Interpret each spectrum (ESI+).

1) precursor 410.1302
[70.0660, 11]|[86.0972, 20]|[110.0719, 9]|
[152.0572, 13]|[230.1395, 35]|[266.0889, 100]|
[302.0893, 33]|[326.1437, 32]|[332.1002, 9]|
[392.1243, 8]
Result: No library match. Candidate ion formulas, none certain: C16H20N5O8+ (75% of fragment height). By mass alone: 110.0719 C5H8N3+, 86.0972 C5H12N+, 70.0660 C4H8N+. Often a marker: 86.0972 (leucine or isoleucine immonium); isomers are possible. Eluted at 5.0 min.

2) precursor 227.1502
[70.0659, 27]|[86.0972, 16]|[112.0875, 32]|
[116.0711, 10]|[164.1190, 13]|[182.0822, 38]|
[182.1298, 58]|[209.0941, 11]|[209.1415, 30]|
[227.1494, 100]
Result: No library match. No formula scored well. Precursor loses H2O to 209.1415, CH3NO to 182.1298. By mass alone: 164.1190 C9H14N3+, 116.0711 C5H10NO2+, 112.0875 C5H10N3+, 86.0972 C5H12N+, 70.0659 C4H8N+. Often a marker: 86.0972 (leucine or isoleucine immonium), 70.0659 (proline immonium); isomers are possible. Eluted at 5.0 min.

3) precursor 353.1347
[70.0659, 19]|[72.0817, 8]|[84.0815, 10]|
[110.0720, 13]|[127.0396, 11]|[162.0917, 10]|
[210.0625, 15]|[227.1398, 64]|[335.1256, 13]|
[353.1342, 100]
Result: Best ion formula, uncertain: C16H21N2O7+. This spectrum alone may not be enough to confirm it. Estimated probability 0.68. Eluted at 5.0 min.
Assigned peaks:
  353.1342 C16H21N2O7+ precursor
  335.1256 C16H19N2O6+ (loss of H2O)
  210.0625 C6H12NO7+
  162.0917 C10H12NO+
  127.0396 C6H7O3+
  84.0815 C5H10N+
  72.0817 C4H10N+
  70.0659 C4H8N+

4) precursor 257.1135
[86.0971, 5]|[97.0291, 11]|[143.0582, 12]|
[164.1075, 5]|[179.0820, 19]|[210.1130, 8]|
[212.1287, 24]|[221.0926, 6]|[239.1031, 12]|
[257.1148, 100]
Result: Best ion formula, uncertain: C11H17N2O5+. Estimated probability 0.72. Eluted at 5.0 min.
Assigned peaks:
  257.1148 C11H17N2O5+ precursor
  239.1031 C11H15N2O4+ (loss of H2O)
  221.0926 C11H13N2O3+ (loss of 2 H2O)
  179.0820 C9H11N2O2+ (loss of C2H6O3)
  164.1075 C10H14NO+ (loss of CH3NO4)
  97.0291 C5H5O2+
  86.0971 C5H12N+

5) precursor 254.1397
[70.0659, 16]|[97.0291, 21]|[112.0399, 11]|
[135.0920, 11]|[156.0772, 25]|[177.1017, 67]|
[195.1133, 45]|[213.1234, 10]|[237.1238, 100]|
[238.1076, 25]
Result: Ion formula C13H20NO4+; adduct and structure open. A better scan would help confirm this. Much of the strong signal is not assigned to this ion. Eluted at 5.0 min.

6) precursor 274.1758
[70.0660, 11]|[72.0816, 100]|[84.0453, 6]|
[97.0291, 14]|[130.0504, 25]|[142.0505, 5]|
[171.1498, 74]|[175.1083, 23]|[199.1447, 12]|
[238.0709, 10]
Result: [M+H]+ of C12H23N3O4; a weak lead is Val-Val-Gly, CC(C)C(N)C(=O)NC(C(=O)NCC(=O)O)C(C)C or something close to it. Estimated probability 0.54. Eluted at 5.0 min.
Structure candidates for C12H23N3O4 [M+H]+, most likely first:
  Val-Val-Gly, CC(C)C(N)C(=O)NC(C(=O)NCC(=O)O)C(C)C: 54%
  something else: 46%
Assigned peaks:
  199.1447 C10H19N2O2+ (loss of C2H5NO2)
  175.1083 C7H15N2O3+ (loss of C5H9NO)
  171.1498 C9H19N2O+
  142.0505 C6H8NO3+
  130.0504 C5H8NO3+
  97.0291 C5H5O2+
  84.0453 C4H6NO+
  72.0816 C4H10N+
  70.0660 C4H8N+

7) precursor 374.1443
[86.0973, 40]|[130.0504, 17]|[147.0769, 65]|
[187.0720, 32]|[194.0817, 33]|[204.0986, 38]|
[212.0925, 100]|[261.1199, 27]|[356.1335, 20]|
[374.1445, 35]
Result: Best ion formula, uncertain: C16H24NO9+. Estimated probability 0.54. Eluted at 5.0 min.
Assigned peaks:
  374.1445 C16H24NO9+ precursor
  212.0925 C10H14NO4+
  194.0817 C10H12NO3+
  130.0504 C5H8NO3+
  86.0973 C5H12N+

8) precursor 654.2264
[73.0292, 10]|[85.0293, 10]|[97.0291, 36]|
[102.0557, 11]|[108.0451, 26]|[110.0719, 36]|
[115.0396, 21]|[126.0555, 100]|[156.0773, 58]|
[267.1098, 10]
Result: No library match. No formula scored well. By mass alone: 156.0773 C6H10N3O2+, 126.0555 C6H8NO2+, 115.0396 C5H7O3+, 110.0719 C5H8N3+, 108.0451 C6H6NO+, 102.0557 C4H8NO2+, 97.0291 C5H5O2+, 85.0293 C4H5O2+, 73.0292 C3H5O2+. Often a marker: 110.0719 (histidine immonium); isomers are possible. Eluted at 5.0 min.

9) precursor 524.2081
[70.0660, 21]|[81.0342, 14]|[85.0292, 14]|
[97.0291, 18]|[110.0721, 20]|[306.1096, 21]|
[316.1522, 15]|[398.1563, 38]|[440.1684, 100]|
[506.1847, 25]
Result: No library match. No formula scored well. By mass alone: 110.0721 C5H8N3+, 97.0291 C5H5O2+, 85.0292 C4H5O2+, 81.0342 C5H5O+, 70.0660 C4H8N+. Often a marker: 110.0721 (histidine immonium), 70.0660 (proline immonium); isomers are possible. Eluted at 5.0 min.

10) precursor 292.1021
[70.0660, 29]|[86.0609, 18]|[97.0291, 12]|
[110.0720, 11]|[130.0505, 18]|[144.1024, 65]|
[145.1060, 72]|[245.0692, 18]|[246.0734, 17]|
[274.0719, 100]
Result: Best ion formula, uncertain: C11H18NO8+. Another ion of the same compound would help confirm this. Eluted at 5.0 min.

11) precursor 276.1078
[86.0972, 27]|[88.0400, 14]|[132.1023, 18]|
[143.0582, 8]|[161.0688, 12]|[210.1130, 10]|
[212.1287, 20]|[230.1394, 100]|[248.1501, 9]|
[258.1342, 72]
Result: Best ion formula, uncertain: C11H18NO7+. This spectrum alone may not be enough to confirm it. Much of the strong signal is not assigned to this ion. Eluted at 5.0 min.

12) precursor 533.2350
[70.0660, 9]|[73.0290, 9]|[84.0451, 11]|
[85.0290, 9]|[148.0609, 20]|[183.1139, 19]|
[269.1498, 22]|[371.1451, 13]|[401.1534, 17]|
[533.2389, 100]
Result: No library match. No formula scored well. By mass alone: 85.0290 C4H5O2+, 84.0451 C4H6NO+, 73.0290 C3H5O2+, 70.0660 C4H8N+. Often a marker: 84.0451 (glutamate or glutamine fragment), 70.0660 (proline immonium); isomers are possible. Eluted at 5.0 min.

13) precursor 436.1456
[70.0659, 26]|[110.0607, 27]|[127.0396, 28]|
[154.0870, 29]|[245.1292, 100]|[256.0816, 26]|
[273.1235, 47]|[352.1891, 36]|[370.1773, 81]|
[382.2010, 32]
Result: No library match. No formula scored well. By mass alone: 154.0870 C8H12NO2+, 127.0396 C6H7O3+, 110.0607 C6H8NO+, 70.0659 C4H8N+. Often a marker: 70.0659 (proline immonium); isomers are possible. Eluted at 5.0 min.

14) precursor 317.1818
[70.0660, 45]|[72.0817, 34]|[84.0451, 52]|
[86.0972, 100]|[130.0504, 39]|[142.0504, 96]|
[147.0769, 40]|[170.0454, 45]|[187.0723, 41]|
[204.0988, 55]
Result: Best ion formula, uncertain: C13H25N4O5+. This spectrum alone may not be enough to confirm it. Estimated probability 0.60. Eluted at 5.0 min.
Structure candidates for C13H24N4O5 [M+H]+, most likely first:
  Gly-Leu-Gln, CC(C)CC(NC(=O)CN)C(=O)NC(CCC(N)=O)C(=O)O: 9%
  Gly-Ile-Gln, CCC(C)C(NC(=O)CN)C(=O)NC(CCC(N)=O)C(=O)O: 6%
  something else: 85%
Assigned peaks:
  204.0988 C7H14N3O4+
  187.0723 C7H11N2O4+
  170.0454 C7H8NO4+
  147.0769 C5H11N2O3+
  142.0504 C6H8NO3+
  130.0504 C5H8NO3+
  86.0972 C5H12N+
  84.0451 C4H6NO+
  72.0817 C4H10N+
  70.0660 C4H8N+

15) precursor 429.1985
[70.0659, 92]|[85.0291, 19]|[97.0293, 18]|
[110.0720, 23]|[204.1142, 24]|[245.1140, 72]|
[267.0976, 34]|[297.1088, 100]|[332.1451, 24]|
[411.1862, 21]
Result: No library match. No formula scored well. By mass alone: 110.0720 C5H8N3+, 97.0293 C5H5O2+, 85.0291 C4H5O2+, 70.0659 C4H8N+. Often a marker: 110.0720 (histidine immonium), 70.0659 (proline immonium); isomers are possible. Eluted at 5.0 min.

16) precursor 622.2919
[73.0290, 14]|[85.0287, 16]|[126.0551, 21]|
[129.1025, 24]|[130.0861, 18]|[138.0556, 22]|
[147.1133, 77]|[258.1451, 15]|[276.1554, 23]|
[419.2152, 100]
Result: [M+H]+ of C25H43N5O13; a weak lead is CC(=O)NC1C(O)OC(CO)C(O)C1OC(C)C(=O)NC(C)C(=O)NC(CCC(=O)NC(CCCCN)C(=O)O)C(=O)O or something close to it. Likely class: Saccharolipids. Estimated probability 0.52. Eluted at 5.0 min.
Structure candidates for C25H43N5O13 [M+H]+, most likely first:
  CC(=O)NC1C(O)OC(CO)C(O)C1OC(C)C(=O)NC(C)C(=O)NC(CCC(=O)NC(CCCCN)C(=O)O)C(=O)O: 16%
  something else: 84%
Assigned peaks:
  419.2152 C17H31N4O8+
  258.1451 C11H20N3O4+
  147.1133 C6H15N2O2+
  138.0556 C7H8NO2+
  130.0861 C6H12NO2+
  129.1025 C6H13N2O+
  126.0551 C6H8NO2+
  85.0287 C4H5O2+
  73.0290 C3H5O2+

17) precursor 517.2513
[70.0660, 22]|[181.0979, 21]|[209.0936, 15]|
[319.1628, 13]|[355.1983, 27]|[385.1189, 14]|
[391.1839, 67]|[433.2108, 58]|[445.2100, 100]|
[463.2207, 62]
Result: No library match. No formula scored well. Precursor loses 3 H2O to 463.2207. By mass alone: 70.0660 C4H8N+. Often a marker: 70.0660 (proline immonium); isomers are possible. Eluted at 5.0 min.

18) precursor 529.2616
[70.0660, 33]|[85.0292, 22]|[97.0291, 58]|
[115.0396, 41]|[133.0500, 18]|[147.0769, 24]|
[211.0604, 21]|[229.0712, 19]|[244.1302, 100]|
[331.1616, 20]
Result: Best ion formula, uncertain: C22H37N6O9+. This spectrum alone may not be enough to confirm it. Estimated probability 0.66. Eluted at 5.0 min.
Assigned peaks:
  331.1616 C13H23N4O6+
  244.1302 C10H18N3O4+
  229.0712 C10H13O6+
  211.0604 C10H11O5+
  147.0769 C5H11N2O3+
  133.0500 C5H9O4+
  115.0396 C5H7O3+
  97.0291 C5H5O2+
  85.0292 C4H5O2+
  70.0660 C4H8N+

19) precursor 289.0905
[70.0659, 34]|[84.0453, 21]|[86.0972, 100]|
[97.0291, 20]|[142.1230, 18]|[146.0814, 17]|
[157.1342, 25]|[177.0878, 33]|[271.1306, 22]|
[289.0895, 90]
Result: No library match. No formula scored well. By mass alone: 146.0814 C6H12NO3+, 97.0291 C5H5O2+, 86.0972 C5H12N+, 84.0453 C4H6NO+, 70.0659 C4H8N+. Often a marker: 86.0972 (leucine or isoleucine immonium), 84.0453 (glutamate or glutamine fragment), 70.0659 (proline immonium); isomers are possible. Eluted at 5.0 min.

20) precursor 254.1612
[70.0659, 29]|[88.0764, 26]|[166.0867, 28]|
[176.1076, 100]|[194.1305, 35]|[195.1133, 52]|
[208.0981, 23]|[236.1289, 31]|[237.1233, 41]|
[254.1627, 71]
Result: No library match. No formula scored well. By mass alone: 88.0764 C4H10NO+. Eluted at 5.0 min.

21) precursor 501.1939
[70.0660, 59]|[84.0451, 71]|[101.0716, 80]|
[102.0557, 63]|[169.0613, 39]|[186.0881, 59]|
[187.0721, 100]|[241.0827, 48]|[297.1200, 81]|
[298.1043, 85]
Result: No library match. No formula scored well. By mass alone: 169.0613 C7H9N2O3+, 102.0557 C4H8NO2+, 101.0716 C4H9N2O+, 84.0451 C4H6NO+, 70.0660 C4H8N+. Often a marker: 84.0451 (glutamate or glutamine fragment), 70.0660 (proline immonium); isomers are possible. Eluted at 5.0 min.

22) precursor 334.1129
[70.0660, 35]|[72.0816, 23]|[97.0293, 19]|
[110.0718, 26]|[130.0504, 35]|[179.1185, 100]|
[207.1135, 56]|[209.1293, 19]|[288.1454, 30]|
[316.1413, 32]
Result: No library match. No formula scored well. By mass alone: 130.0504 C5H8NO3+, 110.0718 C5H8N3+, 97.0293 C5H5O2+, 72.0816 C4H10N+, 70.0660 C4H8N+. Often a marker: 110.0718 (histidine immonium), 70.0660 (proline immonium); isomers are possible. Eluted at 5.0 min.

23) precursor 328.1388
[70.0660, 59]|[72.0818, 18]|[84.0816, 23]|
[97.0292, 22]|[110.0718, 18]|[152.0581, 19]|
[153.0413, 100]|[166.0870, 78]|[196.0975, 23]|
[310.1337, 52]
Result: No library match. No formula scored well. Precursor loses C5H8O4 to 196.0975, C6H10O5 to 166.0870. By mass alone: 110.0718 C5H8N3+, 97.0292 C5H5O2+, 84.0816 C5H10N+, 70.0660 C4H8N+. Often a marker: 110.0718 (histidine immonium), 84.0816 (lysine or pipecolate immonium), 70.0660 (proline immonium); isomers are possible. Eluted at 5.0 min.

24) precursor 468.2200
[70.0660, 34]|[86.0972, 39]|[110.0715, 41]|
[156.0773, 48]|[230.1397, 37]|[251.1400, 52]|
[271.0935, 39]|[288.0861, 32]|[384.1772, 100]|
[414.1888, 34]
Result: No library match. No formula scored well. By mass alone: 156.0773 C6H10N3O2+, 110.0715 C5H8N3+, 86.0972 C5H12N+, 70.0660 C4H8N+. Often a marker: 110.0715 (histidine immonium), 86.0972 (leucine or isoleucine immonium), 70.0660 (proline immonium); isomers are possible. Eluted at 5.0 min.

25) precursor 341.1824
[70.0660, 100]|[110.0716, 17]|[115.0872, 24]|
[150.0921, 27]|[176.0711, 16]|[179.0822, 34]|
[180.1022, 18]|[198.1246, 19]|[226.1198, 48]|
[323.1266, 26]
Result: Ion C15H25N4O5+, likely [M+H]+ of C15H24N4O5; structure open. A better scan would help confirm this. Estimated probability 0.78. Eluted at 5.0 min.
Assigned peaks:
  226.1198 C10H16N3O3+
  198.1246 C9H16N3O2+
  180.1022 C10H14NO2+
  179.0822 C9H11N2O2+
  176.0711 C10H10NO2+
  150.0921 C9H12NO+
  115.0872 C5H11N2O+
  110.0716 C5H8N3+
  70.0660 C4H8N+

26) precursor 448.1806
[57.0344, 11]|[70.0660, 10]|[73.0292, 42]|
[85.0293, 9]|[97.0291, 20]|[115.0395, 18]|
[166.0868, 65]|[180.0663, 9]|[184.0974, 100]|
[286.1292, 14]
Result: Best ion formula, uncertain: C19H30NO11+. Estimated probability 0.84. Eluted at 5.0 min.
Assigned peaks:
  286.1292 C13H20NO6+
  184.0974 C9H14NO3+
  180.0663 C9H10NO3+
  166.0868 C9H12NO2+
  115.0395 C5H7O3+
  97.0291 C5H5O2+
  85.0293 C4H5O2+
  73.0292 C3H5O2+
  70.0660 C4H8N+
  57.0344 C3H5O+

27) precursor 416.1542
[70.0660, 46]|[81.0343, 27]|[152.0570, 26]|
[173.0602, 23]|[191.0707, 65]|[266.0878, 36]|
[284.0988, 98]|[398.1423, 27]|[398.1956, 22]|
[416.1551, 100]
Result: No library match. No formula scored well. By mass alone: 81.0343 C5H5O+, 70.0660 C4H8N+. Often a marker: 70.0660 (proline immonium); isomers are possible. Eluted at 5.0 min.

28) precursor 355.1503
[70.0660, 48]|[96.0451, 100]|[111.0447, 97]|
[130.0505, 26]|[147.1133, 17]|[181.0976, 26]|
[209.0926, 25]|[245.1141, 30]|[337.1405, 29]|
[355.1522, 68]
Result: Ion C16H23N2O7+, likely [M+H]+ of C16H22N2O7; structure open. Estimated probability 0.83. Eluted at 5.0 min.
Assigned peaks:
  355.1522 C16H23N2O7+ precursor
  337.1405 C16H21N2O6+ (loss of H2O)
  245.1141 C10H17N2O5+
  209.0926 C10H13N2O3+
  181.0976 C9H13N2O2+
  147.1133 C6H15N2O2+
  130.0505 C5H8NO3+
  111.0447 C6H7O2+
  96.0451 C5H6NO+
  70.0660 C4H8N+

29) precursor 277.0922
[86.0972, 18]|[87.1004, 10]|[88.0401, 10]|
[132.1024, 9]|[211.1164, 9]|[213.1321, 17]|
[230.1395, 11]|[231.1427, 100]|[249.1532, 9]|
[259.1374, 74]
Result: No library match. No formula scored well. By mass alone: 88.0401 C3H6NO2+, 86.0972 C5H12N+. Often a marker: 86.0972 (leucine or isoleucine immonium); isomers are possible. Eluted at 5.0 min.

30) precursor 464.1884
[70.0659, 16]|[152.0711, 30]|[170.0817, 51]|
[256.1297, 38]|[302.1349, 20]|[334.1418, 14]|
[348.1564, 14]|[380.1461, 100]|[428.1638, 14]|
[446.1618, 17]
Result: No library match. Candidate ion formulas, none certain: C21H31NNaO9+ (87% of fragment height). By mass alone: 170.0817 C8H12NO3+, 152.0711 C8H10NO2+, 70.0659 C4H8N+. Often a marker: 70.0659 (proline immonium); isomers are possible. Eluted at 5.0 min.

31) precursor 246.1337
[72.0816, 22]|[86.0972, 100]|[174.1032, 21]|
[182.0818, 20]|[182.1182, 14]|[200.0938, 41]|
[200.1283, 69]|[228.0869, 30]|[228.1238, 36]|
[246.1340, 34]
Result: Ion C11H20NO5+, likely [M+H]+ of C11H19NO5; structure open. Likely class: Carboxylic acids and derivatives. Estimated probability 0.83. Eluted at 5.0 min.
Assigned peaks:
  246.1340 C11H20NO5+ precursor
  228.1238 C11H18NO4+ (loss of H2O)
  200.1283 C10H18NO3+ (loss of CH2O2)
  182.1182 C10H16NO2+ (loss of CH2O2 + H2O)
  182.0818 C9H12NO3+ (loss of C2H8O2)
  86.0972 C5H12N+
  72.0816 C4H10N+

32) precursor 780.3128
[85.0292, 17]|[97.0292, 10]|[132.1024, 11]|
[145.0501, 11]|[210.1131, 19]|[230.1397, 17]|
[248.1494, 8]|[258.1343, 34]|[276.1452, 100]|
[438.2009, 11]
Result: Ion C30H54NO22+, likely [M+H]+ of C30H53NO22; structure open. Estimated probability 0.87. Eluted at 5.0 min.
Assigned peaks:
  276.1452 C12H22NO6+
  258.1343 C12H20NO5+
  248.1494 C11H22NO5+
  230.1397 C11H20NO4+
  210.1131 C11H16NO3+
  145.0501 C6H9O4+
  132.1024 C6H14NO2+
  97.0292 C5H5O2+
  85.0292 C4H5O2+

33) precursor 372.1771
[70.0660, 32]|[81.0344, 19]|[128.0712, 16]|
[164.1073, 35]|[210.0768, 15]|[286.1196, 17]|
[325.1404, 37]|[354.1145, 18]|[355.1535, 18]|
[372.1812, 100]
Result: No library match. Candidate ion formulas, none certain: C16H26N3O7+ (81% of fragment height). The first would be C16H25N3O7 as [M+H]+. Under C16H26N3O7+: fragments: 325.1404 C15H21N2O6+, 286.1196 C15H16N3O3+, 210.0768 C10H12NO4+, 164.1073 C10H14NO+, 128.0712 C6H10NO2+, 81.0344 C5H5O+, 70.0660 C4H8N+. Precursor loses NH3 to 355.1535. Eluted at 5.0 min.

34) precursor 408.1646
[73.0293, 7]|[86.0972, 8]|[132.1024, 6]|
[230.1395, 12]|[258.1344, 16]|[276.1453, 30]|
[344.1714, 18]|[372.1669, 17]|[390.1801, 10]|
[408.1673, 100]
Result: Best ion formula, uncertain: C20H26NO8+. Estimated probability 0.56. Eluted at 5.0 min.
Assigned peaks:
  408.1673 C20H26NO8+ precursor
  276.1453 C12H22NO6+
  258.1344 C12H20NO5+
  230.1395 C11H20NO4+
  132.1024 C6H14NO2+
  86.0972 C5H12N+
  73.0293 C3H5O2+

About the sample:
Source given for the study: cereal vinegar sediment (food)
MS platform: Q Exactive HF-X
Preparation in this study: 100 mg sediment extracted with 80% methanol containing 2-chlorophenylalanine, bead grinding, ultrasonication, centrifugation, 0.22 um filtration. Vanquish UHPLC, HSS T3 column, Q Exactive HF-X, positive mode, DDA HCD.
Sample metadata: method: positive mode, HSS T3, Q Exactive HF-X; material: cereal vinegar sediment; extract: 80% methanol
Title: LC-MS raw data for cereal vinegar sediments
Tags: cereal vinegar sediment, LC-MS
Accession: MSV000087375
